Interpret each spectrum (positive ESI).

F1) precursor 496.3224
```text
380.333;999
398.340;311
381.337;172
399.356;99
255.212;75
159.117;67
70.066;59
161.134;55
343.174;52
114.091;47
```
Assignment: Best ion formula, uncertain: C27H47NO5P+. This ion alone may not settle the call. Much of the strong signal is not assigned to this ion. Retention 286 s.

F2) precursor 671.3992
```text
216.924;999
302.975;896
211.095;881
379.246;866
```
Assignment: Best ion formula, uncertain: C35H59O12+. Retention 661 s.

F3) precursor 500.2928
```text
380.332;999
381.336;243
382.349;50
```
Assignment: Best ion formula, uncertain: C27H44NNaO4P+. This ion alone may not settle the call. Retention 287 s.

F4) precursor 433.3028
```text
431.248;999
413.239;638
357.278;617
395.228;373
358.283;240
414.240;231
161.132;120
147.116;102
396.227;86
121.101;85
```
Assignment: Best ion formula, uncertain: C26H41O5+. Much of the strong signal is not assigned to this ion. Retention 379 s.

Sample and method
Organism: Homo sapiens
Instrument: maXis
Preparation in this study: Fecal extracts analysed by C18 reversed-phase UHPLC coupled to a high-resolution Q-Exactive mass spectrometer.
Clinical group: Crohn's disease
Material: feces
Data set: IBD Severity Part 2 Human Samples
